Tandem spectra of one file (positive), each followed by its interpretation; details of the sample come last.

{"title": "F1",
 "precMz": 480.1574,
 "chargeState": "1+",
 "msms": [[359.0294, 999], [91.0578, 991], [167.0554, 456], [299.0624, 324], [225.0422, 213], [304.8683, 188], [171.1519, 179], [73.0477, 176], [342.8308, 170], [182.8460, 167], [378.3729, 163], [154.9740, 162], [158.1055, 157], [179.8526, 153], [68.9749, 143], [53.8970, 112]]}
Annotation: Likely siloxane background ion. (p = 0.95). RT 200 s.

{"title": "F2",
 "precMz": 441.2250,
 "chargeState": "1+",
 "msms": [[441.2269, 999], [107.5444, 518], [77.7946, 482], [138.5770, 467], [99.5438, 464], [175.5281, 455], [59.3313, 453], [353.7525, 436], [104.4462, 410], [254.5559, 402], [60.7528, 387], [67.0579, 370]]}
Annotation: Tentative composition C24H34NaO6+. A better scan would help confirm this. Some main peaks are unassigned, so the spectrum may be mixed. RT 196 s.

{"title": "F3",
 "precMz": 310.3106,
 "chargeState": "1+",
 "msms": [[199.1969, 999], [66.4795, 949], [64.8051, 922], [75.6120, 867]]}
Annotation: Tentative composition C20H40NO+. A better scan would help confirm this. Some main peaks are unassigned, so the spectrum may be mixed. RT 203 s.

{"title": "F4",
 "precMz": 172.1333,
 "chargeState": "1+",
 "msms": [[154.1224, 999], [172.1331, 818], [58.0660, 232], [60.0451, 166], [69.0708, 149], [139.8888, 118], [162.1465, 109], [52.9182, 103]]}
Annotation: Ion C9H18NO2+, likely [M+H]+ of C9H17NO2; structure open. A better scan would help confirm this. (p = 0.73). RT 205 s.
Peaks:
m/z 58.0660 C3H8N+
m/z 60.0451 C2H6NO+
m/z 69.0708 C5H9+
m/z 154.1224 C9H16NO+ (loss of H2O)
m/z 172.1331 precursor

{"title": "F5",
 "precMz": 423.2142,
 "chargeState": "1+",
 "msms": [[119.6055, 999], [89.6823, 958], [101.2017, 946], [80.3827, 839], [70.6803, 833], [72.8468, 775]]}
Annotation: The ion is C24H32NaO5+. Another ion of the same compound would help confirm this. Some main peaks are unassigned, so the spectrum may be mixed. RT 206 s.

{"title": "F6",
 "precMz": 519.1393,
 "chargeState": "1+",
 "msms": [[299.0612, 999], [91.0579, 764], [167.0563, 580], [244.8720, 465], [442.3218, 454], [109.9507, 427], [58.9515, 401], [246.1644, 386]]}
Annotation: Likely siloxane background ion. A better scan would help confirm this. (p = 0.93). RT 204 s.

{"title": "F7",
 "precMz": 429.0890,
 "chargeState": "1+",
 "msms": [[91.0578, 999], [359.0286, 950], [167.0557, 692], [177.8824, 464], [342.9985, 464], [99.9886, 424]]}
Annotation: Likely siloxane background ion. (p = 0.95). RT 197 s.

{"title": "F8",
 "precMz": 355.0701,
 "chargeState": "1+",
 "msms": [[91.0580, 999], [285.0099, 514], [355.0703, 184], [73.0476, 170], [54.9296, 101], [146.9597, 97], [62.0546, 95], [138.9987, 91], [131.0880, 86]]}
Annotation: Likely siloxane background ion. (p = 0.95). RT 202 s.

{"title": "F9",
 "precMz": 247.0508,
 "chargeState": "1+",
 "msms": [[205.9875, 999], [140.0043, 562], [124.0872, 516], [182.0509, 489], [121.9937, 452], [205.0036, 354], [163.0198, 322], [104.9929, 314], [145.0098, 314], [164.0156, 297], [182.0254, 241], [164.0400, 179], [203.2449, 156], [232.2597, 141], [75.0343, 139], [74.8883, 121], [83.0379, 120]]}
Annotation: Precursor loses C3H6 to 205.0036. The spectrum may be mixed. RT 201 s.

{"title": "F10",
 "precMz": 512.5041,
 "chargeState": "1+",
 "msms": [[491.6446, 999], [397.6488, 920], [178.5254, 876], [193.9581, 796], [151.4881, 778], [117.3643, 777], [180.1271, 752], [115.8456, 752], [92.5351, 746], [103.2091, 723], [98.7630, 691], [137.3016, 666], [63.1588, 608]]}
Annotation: Tentative composition C32H66NO3+. Some main peaks are unassigned, so the spectrum may be mixed. RT 194 s.

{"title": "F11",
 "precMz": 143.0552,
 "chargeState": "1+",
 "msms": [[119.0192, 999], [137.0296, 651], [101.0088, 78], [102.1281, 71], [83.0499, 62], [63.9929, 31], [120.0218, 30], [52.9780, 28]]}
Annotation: Likely magnesium adduct ion: MgC5H11O3+. (p = 0.75). RT 200 s.

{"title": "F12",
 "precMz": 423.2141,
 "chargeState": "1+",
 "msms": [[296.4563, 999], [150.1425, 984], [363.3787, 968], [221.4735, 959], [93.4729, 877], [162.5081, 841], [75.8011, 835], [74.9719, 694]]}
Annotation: The ion is C24H32NaO5+. Another ion of the same compound would help confirm this. Some main peaks are unassigned, so the spectrum may be mixed. RT 196 s.

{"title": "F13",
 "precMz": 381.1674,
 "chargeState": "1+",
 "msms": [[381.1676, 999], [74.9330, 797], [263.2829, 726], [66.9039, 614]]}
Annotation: The ion is C21H26NaO5+. Another ion of the same compound would help confirm this. Some main peaks are unassigned, so the spectrum may be mixed. RT 199 s.

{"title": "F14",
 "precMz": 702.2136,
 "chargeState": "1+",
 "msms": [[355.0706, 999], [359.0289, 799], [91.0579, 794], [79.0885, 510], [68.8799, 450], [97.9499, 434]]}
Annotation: Likely siloxane background ion. A better scan would help confirm this. (p = 0.93). RT 194 s.

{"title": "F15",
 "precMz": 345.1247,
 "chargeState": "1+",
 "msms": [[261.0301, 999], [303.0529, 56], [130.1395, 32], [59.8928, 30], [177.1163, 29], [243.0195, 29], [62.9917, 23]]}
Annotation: Ranked ion formulas (unconfirmed): C21H17N2O3+, score 0.12. RT 194 s.

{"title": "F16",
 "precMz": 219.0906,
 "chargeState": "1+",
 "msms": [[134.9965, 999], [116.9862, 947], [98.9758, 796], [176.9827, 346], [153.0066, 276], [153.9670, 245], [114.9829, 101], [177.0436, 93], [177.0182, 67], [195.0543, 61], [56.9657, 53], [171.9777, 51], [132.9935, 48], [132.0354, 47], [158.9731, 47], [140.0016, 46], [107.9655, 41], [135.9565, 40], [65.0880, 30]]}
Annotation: Likely calcium adduct ion: CaC8H19O4+. (p = 0.91). RT 204 s.

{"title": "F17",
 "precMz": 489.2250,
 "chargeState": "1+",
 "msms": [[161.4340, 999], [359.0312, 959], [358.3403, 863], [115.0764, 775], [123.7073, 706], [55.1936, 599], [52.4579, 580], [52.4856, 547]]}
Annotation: The ion is C28H34NaO6+. Another ion of the same compound would help confirm this. Some main peaks are unassigned, so the spectrum may be mixed. RT 198 s.

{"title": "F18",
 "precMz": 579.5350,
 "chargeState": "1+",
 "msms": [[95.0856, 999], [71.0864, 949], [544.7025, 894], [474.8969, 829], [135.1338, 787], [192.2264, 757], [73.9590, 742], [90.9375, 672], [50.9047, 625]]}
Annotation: Tentative composition C37H71O4+. RT 202 s.

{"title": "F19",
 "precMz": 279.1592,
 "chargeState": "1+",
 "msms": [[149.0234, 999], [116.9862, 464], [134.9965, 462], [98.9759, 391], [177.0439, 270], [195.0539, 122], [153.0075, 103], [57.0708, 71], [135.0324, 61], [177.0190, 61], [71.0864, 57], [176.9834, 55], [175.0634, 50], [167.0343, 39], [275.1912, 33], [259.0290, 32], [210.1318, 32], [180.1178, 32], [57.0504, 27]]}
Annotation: Tentative composition C16H23O4+. The call may need more than this one scan. Some main peaks are unassigned, so the spectrum may be mixed. The spectrum may be mixed. RT 196 s.

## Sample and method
Organism or sample type: Homo sapiens
Acquired on: Thermo Scientific Q Exactive Orbitrap
Sample metadata: treatment: intracerebroventricular transplantation of allogeneic neural stem cells; clinical group: secondary progressive multiple sclerosis; method: lipidomics positive mode; material: cerebrospinal fluid; time: 1 month after transplantation; time group: FU1
Project: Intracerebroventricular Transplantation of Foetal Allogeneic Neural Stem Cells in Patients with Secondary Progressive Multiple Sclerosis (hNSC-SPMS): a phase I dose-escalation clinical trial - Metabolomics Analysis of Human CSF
